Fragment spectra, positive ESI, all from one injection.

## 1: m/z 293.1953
strong (>30%): 101.059 [C5H9O2+]
medium (5-30%): 179.068 123.041 235.095 235.130 270.188 94.941 133.141 111.044 [C6H7O2+] 107.148 68.988
Annotation: Ion formula probably C14H29O6+. Estimated probability 0.78. It comes off at 338 s.

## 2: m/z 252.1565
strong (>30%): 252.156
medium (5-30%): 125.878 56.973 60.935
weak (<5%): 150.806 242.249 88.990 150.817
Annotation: Ion formula probably C12H23NNaO3+. This ion alone may not settle the call. It comes off at 346 s.

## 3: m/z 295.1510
strong (>30%): 295.149 [C14H24NaO5+ precursor]
medium (5-30%): 123.041 [C5H8NaO2+] 179.104 [C9H16NaO2+] 237.108 [C11H18NaO4+] 223.093 [C10H16NaO4+] 235.130 [C12H20NaO3+] 277.140 [C14H22NaO4+] 207.134 [C11H20NaO2+]
weak (<5%): 221.113 212.064 207.098 [C10H16NaO3+] 79.005 128.085 152.165 171.938 62.056 55.038
Annotation: Ion formula probably C14H24NaO5+. Estimated probability 0.68. It comes off at 347 s.

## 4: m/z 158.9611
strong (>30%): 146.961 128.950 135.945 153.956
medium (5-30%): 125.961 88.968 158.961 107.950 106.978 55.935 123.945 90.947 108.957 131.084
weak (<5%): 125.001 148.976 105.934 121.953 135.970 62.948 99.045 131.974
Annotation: Likely inorganic or metal-containing ion. Estimated probability 0.80. It comes off at 358 s.

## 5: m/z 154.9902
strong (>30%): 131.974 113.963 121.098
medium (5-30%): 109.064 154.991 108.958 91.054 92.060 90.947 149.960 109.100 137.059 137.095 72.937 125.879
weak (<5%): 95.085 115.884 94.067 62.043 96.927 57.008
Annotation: Reads as iron adduct ion (FeC4H7N2O+). Estimated probability 0.95. It comes off at 361 s.

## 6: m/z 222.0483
strong (>30%): 222.048 [C8H17BrNO+ precursor]
medium (5-30%): 97.101 [C7H13+] 125.096 142.122 [C8H16NO+] 83.085 [C6H11+]
weak (<5%): 107.085 [C8H11+] 100.112 [C6H14N+] 86.060 [C4H8NO+] 100.075 [C5H10NO+] 55.055 [C4H7+] 124.112 [C8H14N+] 143.106 69.034
Annotation: Tentatively 8-bromooctanamide, NC(=O)CCCCCCCBr (C8H16BrNO, [M+H]+). Likely class: Fatty Acyls. Estimated probability 0.50. It comes off at 364 s.
Ranked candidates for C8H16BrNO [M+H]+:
  8-bromooctanamide, NC(=O)CCCCCCCBr, p=0.50
  none of these, p=0.50

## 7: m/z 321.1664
strong (>30%): 321.166 [C16H26NaO5+ precursor]
medium (5-30%): 233.150 [C13H22NaO2+] 263.125 [C13H20NaO4+]
weak (<5%): 303.157 263.161 [C14H24NaO3+] 275.162 [C15H24NaO3+] 296.236 235.964 101.949 101.117 295.840 211.930 101.889 306.091 295.340 152.019 272.318 175.977 69.085 68.021
Annotation: Ion formula probably C16H26NaO5+. Estimated probability 0.81. It comes off at 381 s.

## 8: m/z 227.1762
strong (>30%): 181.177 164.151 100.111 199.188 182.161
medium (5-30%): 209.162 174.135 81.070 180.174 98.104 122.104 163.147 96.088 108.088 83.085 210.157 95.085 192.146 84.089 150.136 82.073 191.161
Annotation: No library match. Formula: undetermined. Small ions: 100.111 C6H14N+, 95.085 C7H11+, 83.085 C6H11+, 81.070 C6H9+. It comes off at 383 s.

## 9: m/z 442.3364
strong (>30%): 117.090 [C6H13O2+] 59.050 [C3H7O+] 175.132 [C9H19O3+]
medium (5-30%): 59.047 233.174 [C12H25O4+] 440.124 418.991 265.178 183.157 80.006 78.901 54.011 62.023
Annotation: Likely PPG (7), CC(O)COC(C)COC(C)COC(C)COC(C)COC(C)COC(C)CO or a close isomer (C21H44O8, [M+NH4]+). Likely class: Organooxygen compounds. Estimated probability 0.89. It comes off at 388 s.
Ranked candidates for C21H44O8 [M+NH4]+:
  PPG (7), CC(O)COC(C)COC(C)COC(C)COC(C)COC(C)COC(C)CO, p=0.49
  CC(O)COCC(C)OCC(C)OCC(C)OCC(C)OCC(C)OCC(C)O, p=0.06
  none of these, p=0.45

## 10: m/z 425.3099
strong (>30%): 117.090 [C6H13O2+] 59.050 [C3H7O+]
medium (5-30%): 175.132 [C9H19O3+] 59.047 237.108 115.074 [C6H11O2+] 101.096 [C6H13O+] 123.041 233.174 [C12H25O4+] 197.078 321.250
weak (<5%): 65.900 146.837 293.135 359.706 104.144 91.927 106.145 95.014 72.973 256.276 56.921
Annotation: Likely PPG (7), CC(O)COC(C)COC(C)COC(C)COC(C)COC(C)COC(C)CO (C21H44O8, [M+H]+). Likely class: Organooxygen compounds. A better scan would help confirm this. Estimated probability 0.76. It comes off at 388 s.
Ranked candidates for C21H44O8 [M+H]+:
  PPG (7), CC(O)COC(C)COC(C)COC(C)COC(C)COC(C)COC(C)CO, p=0.76
  CC(O)COCC(C)OCC(C)OCC(C)OCC(C)OCC(C)OCC(C)O, p=0.09
  none of these, p=0.15

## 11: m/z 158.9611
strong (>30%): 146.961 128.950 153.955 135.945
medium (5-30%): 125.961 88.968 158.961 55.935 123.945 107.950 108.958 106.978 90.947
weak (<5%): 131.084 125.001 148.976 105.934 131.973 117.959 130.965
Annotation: Likely inorganic or metal-containing ion. Estimated probability 0.80. It comes off at 399 s.

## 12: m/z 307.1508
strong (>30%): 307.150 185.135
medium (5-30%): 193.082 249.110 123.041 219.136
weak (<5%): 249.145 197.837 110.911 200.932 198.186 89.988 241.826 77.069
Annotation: Ion formula probably C15H24NaO5+. It comes off at 403 s.

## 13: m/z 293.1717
strong (>30%): 293.173 [C15H26NaO4+ precursor] 275.161 [C15H24NaO3+]
medium (5-30%): 205.155 [C12H22NaO+] 231.171 [C14H24NaO+] 247.166 [C14H24NaO2+]
weak (<5%): 111.005 [C3H4NaO3+] 235.095 171.120 69.919 219.277 261.762 127.075 135.080 208.019 59.045 218.971 106.051 246.291
Annotation: Ion C15H26NaO4+, likely [M+Na]+ of C15H26O4; structure open. Estimated probability 0.84. It comes off at 404 s.

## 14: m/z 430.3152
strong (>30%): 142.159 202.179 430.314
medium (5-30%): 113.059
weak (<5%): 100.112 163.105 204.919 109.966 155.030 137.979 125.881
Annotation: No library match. Tentative formulas, best first: C23H44NO6+ 0.73. If right, neutral C23H43NO6, [M+H]+. Under C23H44NO6+: main product ions: 202.179 C11H24NO2+, 142.159 C9H20N+, 113.059 C6H9O2+. It comes off at 412 s.

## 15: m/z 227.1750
strong (>30%): 227.175 [C12H23N2O2+ precursor] 100.112 [C6H14N+] 209.164 [C12H21N2O+]
weak (<5%): 123.081 169.086 209.117
Annotation: Tentatively 1,8-diazacyclotetradecane-2,7-dione, O=C1CCCCC(=O)NCCCCCCN1 (C12H22N2O2, [M+H]+). Estimated probability 0.63. It comes off at 414 s.
Ranked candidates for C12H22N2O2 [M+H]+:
  1,8-diazacyclotetradecane-2,7-dione, O=C1CCCCC(=O)NCCCCCCN1, p=0.63
  none of these, p=0.37

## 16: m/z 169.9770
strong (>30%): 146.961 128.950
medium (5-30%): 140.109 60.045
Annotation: Likely inorganic or metal-containing ion. Estimated probability 0.65. It comes off at 414 s.

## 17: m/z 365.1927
strong (>30%): 365.191 [C18H30NaO6+ precursor]
medium (5-30%): 251.088 [C11H16NaO5+] 307.149 277.177 [C15H26NaO3+] 123.041 [C5H8NaO2+]
weak (<5%): 277.139 [C14H22NaO4+] 232.025 209.077 [C9H14NaO4+] 329.179 137.086 130.151 168.807 305.239 55.019 [C3H3O+] 127.125
Annotation: Ion formula probably C18H30NaO6+. Estimated probability 0.79. It comes off at 416 s.

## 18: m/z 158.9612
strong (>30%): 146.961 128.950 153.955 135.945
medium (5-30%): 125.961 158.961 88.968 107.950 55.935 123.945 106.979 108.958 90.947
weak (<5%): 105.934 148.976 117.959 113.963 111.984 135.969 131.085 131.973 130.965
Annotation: Likely inorganic or metal-containing ion. Estimated probability 0.80. It comes off at 423 s.

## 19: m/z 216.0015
strong (>30%): 216.001 [C8H11BrNO+ precursor]
medium (5-30%): 198.998 [C8H10BrN+•]
weak (<5%): 203.258 122.037 139.127 105.872
Annotation: Ion C8H11BrNO+, likely [M+H]+ of C8H10BrNO; structure open. A better scan would help confirm this. Estimated probability 0.87. It comes off at 423 s.

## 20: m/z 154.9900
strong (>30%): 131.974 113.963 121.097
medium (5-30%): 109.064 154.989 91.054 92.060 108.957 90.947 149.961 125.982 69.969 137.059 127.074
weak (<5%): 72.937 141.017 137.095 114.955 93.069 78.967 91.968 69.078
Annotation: Reads as iron adduct ion (FeC4H7N2O+). Estimated probability 0.95. It comes off at 425 s.

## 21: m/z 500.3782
strong (>30%): 117.090 [C6H13O2+] 59.050 [C3H7O+] 175.132 [C9H19O3+]
medium (5-30%): 59.047 233.175 [C12H25O4+] 115.075 [C6H11O2+]
weak (<5%): 483.666 156.958 264.831 278.298 369.450 248.014 78.084 96.995
Annotation: Likely PPG (8), CC(O)COC(C)COC(C)COC(C)COC(C)COC(C)COC(C)COC(C)CO (C24H50O9, [M+NH4]+). Likely class: Organooxygen compounds. Estimated probability 0.85. It comes off at 429 s.
Ranked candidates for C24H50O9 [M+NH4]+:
  PPG (8), CC(O)COC(C)COC(C)COC(C)COC(C)COC(C)COC(C)COC(C)CO, p=0.85
  none of these, p=0.15

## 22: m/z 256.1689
strong (>30%): 167.085 [C13H11+]
medium (5-30%): 200.075
weak (<5%): 91.992 182.840 236.989 98.056 139.146 97.954
Annotation: Composition C17H22NO+; not identified further. Likely class: Benzene and substituted derivatives. A better scan would help confirm this. Estimated probability 0.97. It comes off at 433 s.

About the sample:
Acquired on: LTQ Orbitrap Elite
Run type: standard
Material: sea spray aerosol on filter
Data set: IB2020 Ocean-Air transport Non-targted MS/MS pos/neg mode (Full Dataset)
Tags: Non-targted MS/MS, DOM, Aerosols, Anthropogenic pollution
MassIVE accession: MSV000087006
